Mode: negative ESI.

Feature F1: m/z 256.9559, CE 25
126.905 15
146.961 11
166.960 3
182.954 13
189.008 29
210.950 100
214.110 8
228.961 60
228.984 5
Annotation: Reads as inorganic or metal-containing ion. RT 394 s.

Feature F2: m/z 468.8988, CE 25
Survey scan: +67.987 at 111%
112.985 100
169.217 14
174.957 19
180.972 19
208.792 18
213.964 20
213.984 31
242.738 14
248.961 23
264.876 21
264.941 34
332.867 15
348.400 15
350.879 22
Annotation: Reads as inorganic or metal-containing ion. RT 393 s.

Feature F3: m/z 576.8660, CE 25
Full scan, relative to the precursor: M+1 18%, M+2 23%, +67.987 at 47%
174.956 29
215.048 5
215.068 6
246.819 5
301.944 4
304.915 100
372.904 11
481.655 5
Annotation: Reads as inorganic or metal-containing ion. RT 394 s.

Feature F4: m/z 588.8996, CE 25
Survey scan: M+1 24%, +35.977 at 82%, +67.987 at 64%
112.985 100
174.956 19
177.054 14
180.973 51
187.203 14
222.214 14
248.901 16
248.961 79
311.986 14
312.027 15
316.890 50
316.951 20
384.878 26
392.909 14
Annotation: Reads as inorganic or metal-containing ion. RT 397 s.

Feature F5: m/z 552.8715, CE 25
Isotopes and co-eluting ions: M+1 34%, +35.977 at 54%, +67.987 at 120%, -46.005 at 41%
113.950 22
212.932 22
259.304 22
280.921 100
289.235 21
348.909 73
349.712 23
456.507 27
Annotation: Reads as inorganic or metal-containing ion. RT 395 s.

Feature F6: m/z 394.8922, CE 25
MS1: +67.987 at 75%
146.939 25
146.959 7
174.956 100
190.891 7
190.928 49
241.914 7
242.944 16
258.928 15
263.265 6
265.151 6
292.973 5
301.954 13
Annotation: Reads as inorganic or metal-containing ion. RT 394 s.

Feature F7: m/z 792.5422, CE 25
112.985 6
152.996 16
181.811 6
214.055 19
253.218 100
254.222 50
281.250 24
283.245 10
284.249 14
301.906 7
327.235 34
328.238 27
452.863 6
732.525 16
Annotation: A weak lead: PC 32:1;O, C40H78NO9P, [M+HCOO]-. The spectrum may be mixed. RT 388 s.

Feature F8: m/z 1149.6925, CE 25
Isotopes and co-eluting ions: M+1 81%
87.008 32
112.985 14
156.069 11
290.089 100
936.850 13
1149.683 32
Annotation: Ion C57H101N2O21-, likely [M-H]- of C57H102N2O21; structure open. This scan alone may not settle the call. RT 394 s.
Candidates for C57H102N2O21 [M-H]-, with the chance of each: GM3 d20:1/14:1, CCCCC=CCCCCCCCC(=O)NC(COC1OC(CO)C(OC2OC(CO)C(O)C(OC3(C(=O)O)CC(O)C(NC(C)=O)C(C(O)C(O)CO)O3)C2O)C(O)C1O)C(O)C=CCCCCCCCCCCCCCCC, p=25%; GM3 d18:1/16:1, CCCCCCC=CCCCCCCCC(=O)NC(COC1OC(CO)C(OC2OC(CO)C(O)C(OC3(C(=O)O)CC(O)C(NC(C)=O)C(C(O)C(O)CO)O3)C2O)C(O)C1O)C(O)C=CCCCCCCCCCCCCC, p=4%; GM3 d18:0/16:2, CCCC=CCC=CCCCCCCCC(=O)NC(COC1OC(CO)C(OC2OC(CO)C(O)C(OC3(C(=O)O)CC(O)C(NC(C)=O)C(C(O)C(O)CO)O3)C2O)C(O)C1O)C(O)CCCCCCCCCCCCCCC, p=4%; not listed, p=67%

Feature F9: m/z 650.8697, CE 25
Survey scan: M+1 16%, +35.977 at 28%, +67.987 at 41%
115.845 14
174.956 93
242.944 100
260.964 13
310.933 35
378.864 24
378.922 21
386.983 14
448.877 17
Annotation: Reads as inorganic or metal-containing ion. This scan alone may not settle the call. RT 392 s.

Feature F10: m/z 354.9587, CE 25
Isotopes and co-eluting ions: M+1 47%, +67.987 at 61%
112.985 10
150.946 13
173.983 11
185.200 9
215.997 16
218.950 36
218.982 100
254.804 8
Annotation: Reads as inorganic or metal-containing ion. RT 388 s.

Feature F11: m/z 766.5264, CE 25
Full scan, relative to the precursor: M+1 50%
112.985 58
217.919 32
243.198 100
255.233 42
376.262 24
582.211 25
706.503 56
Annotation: Mass differences fit C2H4O2 to 706.503. A weak lead: PC 30:0;O, C38H76NO9P, [M+HCOO]-. RT 398 s.

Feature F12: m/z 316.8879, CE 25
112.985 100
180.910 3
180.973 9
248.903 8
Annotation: Reads as inorganic or metal-containing ion. The spectrum may be mixed. RT 388 s.

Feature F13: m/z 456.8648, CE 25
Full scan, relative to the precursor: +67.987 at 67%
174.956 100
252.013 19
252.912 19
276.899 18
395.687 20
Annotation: Reads as inorganic or metal-containing ion. RT 390 s.

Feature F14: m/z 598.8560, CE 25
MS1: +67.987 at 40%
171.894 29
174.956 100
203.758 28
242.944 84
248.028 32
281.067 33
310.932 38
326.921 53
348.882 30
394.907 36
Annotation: Reads as inorganic or metal-containing ion. RT 392 s.

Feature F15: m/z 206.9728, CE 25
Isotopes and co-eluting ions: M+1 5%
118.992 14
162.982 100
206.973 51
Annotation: Reads as inorganic or metal-containing ion. RT 392 s.

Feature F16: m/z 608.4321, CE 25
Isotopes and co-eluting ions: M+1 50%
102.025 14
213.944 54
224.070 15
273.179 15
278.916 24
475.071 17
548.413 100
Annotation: Tentative composition C31H63NO8P-. RT 395 s.

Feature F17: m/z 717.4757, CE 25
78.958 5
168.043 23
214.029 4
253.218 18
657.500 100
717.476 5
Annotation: Tentative composition C38H70O10P-. The spectrum may be mixed. RT 393 s.

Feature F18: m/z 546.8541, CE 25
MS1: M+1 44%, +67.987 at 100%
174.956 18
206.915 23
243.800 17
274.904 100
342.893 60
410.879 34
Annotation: Reads as inorganic or metal-containing ion. RT 394 s.

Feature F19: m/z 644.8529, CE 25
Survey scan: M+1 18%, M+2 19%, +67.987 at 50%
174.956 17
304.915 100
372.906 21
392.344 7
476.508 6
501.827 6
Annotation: Reads as inorganic or metal-containing ion. RT 393 s.

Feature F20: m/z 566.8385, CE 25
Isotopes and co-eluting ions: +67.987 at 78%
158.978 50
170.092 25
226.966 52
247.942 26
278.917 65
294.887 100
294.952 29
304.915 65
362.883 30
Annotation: Reads as inorganic or metal-containing ion. RT 393 s.

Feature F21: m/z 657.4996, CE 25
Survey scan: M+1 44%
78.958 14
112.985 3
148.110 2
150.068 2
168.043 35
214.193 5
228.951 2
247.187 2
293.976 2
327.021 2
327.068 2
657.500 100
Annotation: Likely the lipid SM 31:2;O2 (C36H71N2O6P, [M-H]-). RT 390 s.

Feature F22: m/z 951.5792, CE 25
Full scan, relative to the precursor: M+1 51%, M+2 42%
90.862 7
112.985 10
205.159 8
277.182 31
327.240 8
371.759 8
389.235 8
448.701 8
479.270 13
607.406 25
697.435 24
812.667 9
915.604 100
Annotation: [M+Cl]- of C56H84O10; best candidate, uncertain: CC(C)(C)c1cc(CCC(=O)OCC(CO)(COC(=O)CCc2cc(C(C)(C)C)c(O)c(C(C)(C)C)c2)COC(=O)CCc2cc(C(C)(C)C)c(O)c(C(C)(C)C)c2)cc(C(C)(C)C)c1O. This scan alone may not settle the call. RT 395 s.
Candidates for C56H84O10 [M+Cl]-, with the chance of each: CC(C)(C)c1cc(CCC(=O)OCC(CO)(COC(=O)CCc2cc(C(C)(C)C)c(O)c(C(C)(C)C)c2)COC(=O)CCc2cc(C(C)(C)C)c(O)c(C(C)(C)C)c2)cc(C(C)(C)C)c1O, p=62%; not listed, p=38%

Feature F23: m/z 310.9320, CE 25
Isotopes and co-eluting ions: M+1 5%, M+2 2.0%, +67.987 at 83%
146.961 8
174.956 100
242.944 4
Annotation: Reads as inorganic or metal-containing ion. RT 395 s.

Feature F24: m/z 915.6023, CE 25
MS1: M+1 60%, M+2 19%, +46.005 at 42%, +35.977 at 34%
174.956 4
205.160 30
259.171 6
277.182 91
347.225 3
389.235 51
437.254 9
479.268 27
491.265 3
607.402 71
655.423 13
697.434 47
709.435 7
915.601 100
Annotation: [M-H]- of C56H84O10; best candidate, uncertain: CC(C)(C)c1cc(CCC(=O)OCC(CO)(COC(=O)CCc2cc(C(C)(C)C)c(O)c(C(C)(C)C)c2)COC(=O)CCc2cc(C(C)(C)C)c(O)c(C(C)(C)C)c2)cc(C(C)(C)C)c1O. Class: Benzene and substituted derivatives. RT 395 s.
Candidates for C56H84O10 [M-H]-, with the chance of each: CC(C)(C)c1cc(CCC(=O)OCC(CO)(COC(=O)CCc2cc(C(C)(C)C)c(O)c(C(C)(C)C)c2)COC(=O)CCc2cc(C(C)(C)C)c(O)c(C(C)(C)C)c2)cc(C(C)(C)C)c1O, p=62%; not listed, p=38%

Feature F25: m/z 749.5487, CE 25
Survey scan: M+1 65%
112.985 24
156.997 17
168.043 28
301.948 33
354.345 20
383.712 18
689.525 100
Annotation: Tentative composition C39H78N2O9P-. This scan alone may not settle the call. RT 390 s.

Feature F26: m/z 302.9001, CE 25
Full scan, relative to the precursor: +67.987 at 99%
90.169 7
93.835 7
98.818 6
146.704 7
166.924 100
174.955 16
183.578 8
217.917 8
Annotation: Reads as inorganic or metal-containing ion. RT 387 s.

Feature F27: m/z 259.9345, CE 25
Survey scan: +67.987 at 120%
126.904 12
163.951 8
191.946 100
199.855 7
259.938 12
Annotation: Reads as inorganic or metal-containing ion. RT 388 s.

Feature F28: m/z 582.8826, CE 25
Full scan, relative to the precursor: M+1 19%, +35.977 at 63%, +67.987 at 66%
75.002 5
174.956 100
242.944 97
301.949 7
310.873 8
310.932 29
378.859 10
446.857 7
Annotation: Reads as inorganic or metal-containing ion. RT 393 s.

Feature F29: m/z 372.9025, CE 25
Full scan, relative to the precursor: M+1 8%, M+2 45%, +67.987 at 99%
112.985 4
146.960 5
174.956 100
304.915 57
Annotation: Reads as inorganic or metal-containing ion. RT 395 s.

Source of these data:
Organism: Homo sapiens
MS platform: ABI Sciex 6600 TripleTOF
This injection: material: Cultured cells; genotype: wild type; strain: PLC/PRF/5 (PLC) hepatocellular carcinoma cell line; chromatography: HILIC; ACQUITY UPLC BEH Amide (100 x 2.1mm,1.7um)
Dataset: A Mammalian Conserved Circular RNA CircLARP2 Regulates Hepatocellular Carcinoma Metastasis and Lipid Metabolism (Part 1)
